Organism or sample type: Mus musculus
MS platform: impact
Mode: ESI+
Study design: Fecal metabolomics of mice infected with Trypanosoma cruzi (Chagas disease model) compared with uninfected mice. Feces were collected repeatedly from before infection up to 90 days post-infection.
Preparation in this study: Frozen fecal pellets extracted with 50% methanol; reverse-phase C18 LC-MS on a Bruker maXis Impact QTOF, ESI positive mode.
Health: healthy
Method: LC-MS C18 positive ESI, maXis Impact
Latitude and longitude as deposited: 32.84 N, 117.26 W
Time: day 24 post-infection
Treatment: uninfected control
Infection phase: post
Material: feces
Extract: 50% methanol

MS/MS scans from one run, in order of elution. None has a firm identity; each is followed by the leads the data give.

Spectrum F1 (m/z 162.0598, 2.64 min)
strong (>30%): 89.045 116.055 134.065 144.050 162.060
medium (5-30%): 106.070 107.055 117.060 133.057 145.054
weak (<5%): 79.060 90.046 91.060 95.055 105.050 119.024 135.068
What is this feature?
Likely formula C6H11NO2S ([M+H]+, ion C6H12NO2S+). This scan alone may not settle the call.
Annotated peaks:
m/z 162.060 C6H12NO2S+ precursor
m/z 144.050 C6H10NOS+ (H2O lost)
m/z 134.065 C5H12NOS+ (CO lost)
m/z 116.055 C5H10NS+ (CH2O2 lost)
m/z 107.055 C4H11OS+ (C2HNO lost)
m/z 106.070 C4H12NS+ (C2O2 lost)

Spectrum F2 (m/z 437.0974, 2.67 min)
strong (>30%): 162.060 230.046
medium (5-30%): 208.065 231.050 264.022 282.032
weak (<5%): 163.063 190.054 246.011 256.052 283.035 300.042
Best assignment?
Ion formula probably C20H18N2NaO8+.
Annotated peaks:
m/z 230.046 C12H8NO4+

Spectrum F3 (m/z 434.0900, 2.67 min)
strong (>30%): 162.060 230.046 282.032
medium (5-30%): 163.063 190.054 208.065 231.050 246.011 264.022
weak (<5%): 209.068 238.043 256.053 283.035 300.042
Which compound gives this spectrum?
Candidate ion formulas, none certain: C15H20N3O10S+, score 0.17.

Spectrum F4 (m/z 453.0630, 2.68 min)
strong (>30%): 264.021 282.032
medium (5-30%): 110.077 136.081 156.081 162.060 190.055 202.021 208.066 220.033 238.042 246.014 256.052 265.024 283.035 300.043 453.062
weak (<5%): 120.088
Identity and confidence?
Candidate ion formulas, none certain: C18H17N2O10S+, score 0.20.

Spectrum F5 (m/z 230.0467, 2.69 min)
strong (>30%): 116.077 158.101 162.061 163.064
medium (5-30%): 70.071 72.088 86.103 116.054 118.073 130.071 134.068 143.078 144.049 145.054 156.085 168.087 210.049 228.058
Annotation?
Ion formula probably C7H13NNaO4S+. Another ion of the same compound would help confirm this. Much of the strong signal is not assigned to this ion.

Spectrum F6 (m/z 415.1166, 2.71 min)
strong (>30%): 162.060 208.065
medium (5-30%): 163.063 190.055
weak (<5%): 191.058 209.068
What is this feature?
Ion formula C20H19N2O8+; adduct and structure open.

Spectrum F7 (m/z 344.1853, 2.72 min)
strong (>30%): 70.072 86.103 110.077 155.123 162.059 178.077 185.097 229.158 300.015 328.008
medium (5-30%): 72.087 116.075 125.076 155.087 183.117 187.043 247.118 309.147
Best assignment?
Losses from the precursor: H2O + NH3 to 309.147. By mass alone: 155.087 C12H11+.

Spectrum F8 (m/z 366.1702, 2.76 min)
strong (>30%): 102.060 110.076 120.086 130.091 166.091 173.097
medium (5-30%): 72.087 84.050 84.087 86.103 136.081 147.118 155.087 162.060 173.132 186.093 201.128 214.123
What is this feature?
Ion formula C17H24N3O6+; adduct and structure open.

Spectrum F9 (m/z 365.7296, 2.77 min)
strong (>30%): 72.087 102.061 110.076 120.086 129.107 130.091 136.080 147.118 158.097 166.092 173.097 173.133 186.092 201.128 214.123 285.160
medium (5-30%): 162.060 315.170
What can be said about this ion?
By mass alone: 147.118 C11H15+.

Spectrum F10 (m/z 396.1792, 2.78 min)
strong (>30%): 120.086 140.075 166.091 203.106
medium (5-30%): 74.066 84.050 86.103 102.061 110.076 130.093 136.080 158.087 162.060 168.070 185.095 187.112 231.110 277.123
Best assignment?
Likely formula C18H25N3O7 ([M+H]+, ion C18H26N3O7+).

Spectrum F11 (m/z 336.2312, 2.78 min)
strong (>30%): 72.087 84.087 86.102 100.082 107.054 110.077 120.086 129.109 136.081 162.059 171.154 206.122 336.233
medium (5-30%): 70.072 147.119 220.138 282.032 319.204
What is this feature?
Ion formula probably C18H30N3O3+. This scan alone may not settle the call. Much of the strong signal is not assigned to this ion.

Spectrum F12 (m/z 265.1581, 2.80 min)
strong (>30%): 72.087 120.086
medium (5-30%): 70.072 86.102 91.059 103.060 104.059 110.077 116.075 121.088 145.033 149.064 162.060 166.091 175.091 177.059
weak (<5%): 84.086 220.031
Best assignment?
Likely formula C14H20N2O3 ([M+H]+, ion C14H21N2O3+). Much of the strong signal is not assigned to this ion.

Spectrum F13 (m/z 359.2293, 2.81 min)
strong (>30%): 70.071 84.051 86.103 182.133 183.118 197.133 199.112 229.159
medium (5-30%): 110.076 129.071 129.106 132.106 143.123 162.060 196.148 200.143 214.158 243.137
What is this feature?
Ion formula probably C16H31N4O5+. This scan alone may not settle the call. Much of the strong signal is not assigned to this ion.

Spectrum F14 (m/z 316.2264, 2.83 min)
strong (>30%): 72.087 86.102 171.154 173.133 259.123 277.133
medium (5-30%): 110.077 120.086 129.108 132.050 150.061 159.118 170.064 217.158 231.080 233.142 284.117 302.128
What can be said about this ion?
Ion formula probably C15H30N3O4+. This scan alone may not settle the call. Much of the strong signal is not assigned to this ion.

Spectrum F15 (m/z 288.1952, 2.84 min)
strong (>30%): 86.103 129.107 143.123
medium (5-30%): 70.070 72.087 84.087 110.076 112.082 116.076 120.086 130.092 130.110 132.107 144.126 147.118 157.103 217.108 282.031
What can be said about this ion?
Ion formula probably C13H26N3O4+. This scan alone may not settle the call. Much of the strong signal is not assigned to this ion.

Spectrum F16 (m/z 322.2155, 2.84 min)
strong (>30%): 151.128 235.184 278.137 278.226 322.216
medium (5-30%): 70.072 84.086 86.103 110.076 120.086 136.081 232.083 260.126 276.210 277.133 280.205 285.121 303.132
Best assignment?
Losses from the precursor: C2H2O to 280.205, CO2 to 278.226, CH2O2 to 276.210.

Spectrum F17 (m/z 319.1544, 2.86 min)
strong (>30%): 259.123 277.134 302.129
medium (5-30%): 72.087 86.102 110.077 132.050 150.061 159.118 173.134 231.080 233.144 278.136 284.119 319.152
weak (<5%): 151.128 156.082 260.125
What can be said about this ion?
Losses from the precursor: NH3 to 302.129, H2O + NH3 to 284.119. By mass alone: 159.118 C12H15+.

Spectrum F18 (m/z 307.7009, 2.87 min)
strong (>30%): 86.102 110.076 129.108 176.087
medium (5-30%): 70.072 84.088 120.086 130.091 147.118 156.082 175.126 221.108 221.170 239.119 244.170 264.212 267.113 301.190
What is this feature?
No confident match or formula.

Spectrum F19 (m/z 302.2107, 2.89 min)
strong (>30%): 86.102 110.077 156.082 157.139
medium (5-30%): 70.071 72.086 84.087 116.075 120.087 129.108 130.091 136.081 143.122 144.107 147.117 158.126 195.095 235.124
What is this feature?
Ion formula probably C14H28N3O4+. This scan alone may not settle the call. Much of the strong signal is not assigned to this ion.

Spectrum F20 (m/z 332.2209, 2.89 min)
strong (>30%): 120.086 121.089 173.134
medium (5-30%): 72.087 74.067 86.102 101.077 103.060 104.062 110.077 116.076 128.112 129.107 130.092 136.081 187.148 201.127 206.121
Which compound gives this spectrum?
Likely formula C15H29N3O5 ([M+H]+, ion C15H30N3O5+). This scan alone may not settle the call.
Ranked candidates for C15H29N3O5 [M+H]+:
Thr-Val-Ile, CCC(C)C(NC(=O)C(NC(=O)C(N)C(C)O)C(C)C)C(=O)O 0.15
Thr-Val-Leu, CC(C)CC(NC(=O)C(NC(=O)C(N)C(C)O)C(C)C)C(=O)O 0.14
other 0.71
Annotated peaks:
m/z 187.148 C14H19+
m/z 173.134 C13H17+

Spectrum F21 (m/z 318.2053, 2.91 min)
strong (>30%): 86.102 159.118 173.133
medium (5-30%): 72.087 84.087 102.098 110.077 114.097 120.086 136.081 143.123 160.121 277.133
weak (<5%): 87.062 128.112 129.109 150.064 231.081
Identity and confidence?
Likely formula C14H27N3O5 ([M+H]+, ion C14H28N3O5+). Likely class: Carboxylic acids and derivatives. This scan alone may not settle the call.
Ranked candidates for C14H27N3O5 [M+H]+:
Ser-Val-Leu, CC(C)CC(NC(=O)C(NC(=O)C(N)CO)C(C)C)C(=O)O 0.11
Ser-Val-Ile, CCC(C)C(NC(=O)C(NC(=O)C(N)CO)C(C)C)C(=O)O 0.06
other 0.83
Annotated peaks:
m/z 173.133 C13H17+
m/z 159.118 C12H15+

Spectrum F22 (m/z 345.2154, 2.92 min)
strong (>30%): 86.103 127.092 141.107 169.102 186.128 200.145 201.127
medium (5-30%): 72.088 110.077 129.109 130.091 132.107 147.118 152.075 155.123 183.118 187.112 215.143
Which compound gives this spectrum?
Ion formula probably C15H29N4O5+. Much of the strong signal is not assigned to this ion.

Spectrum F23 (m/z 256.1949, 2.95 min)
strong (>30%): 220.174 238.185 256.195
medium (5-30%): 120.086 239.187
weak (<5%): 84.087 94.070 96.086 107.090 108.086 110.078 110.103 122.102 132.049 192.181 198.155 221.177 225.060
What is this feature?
Losses from the precursor: H2O to 238.185, 2 H2O to 220.174.

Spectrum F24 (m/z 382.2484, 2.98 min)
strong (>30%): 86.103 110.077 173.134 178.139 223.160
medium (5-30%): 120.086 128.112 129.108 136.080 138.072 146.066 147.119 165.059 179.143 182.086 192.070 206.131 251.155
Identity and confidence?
Ion formula C18H32N5O4+; adduct and structure open. Much of the strong signal is not assigned to this ion.

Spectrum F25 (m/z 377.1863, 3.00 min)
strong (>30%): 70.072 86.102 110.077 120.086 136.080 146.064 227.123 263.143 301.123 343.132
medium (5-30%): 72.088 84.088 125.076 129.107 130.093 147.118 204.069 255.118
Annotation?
Ion formula probably C18H25N4O5+. This scan alone may not settle the call. Much of the strong signal is not assigned to this ion.
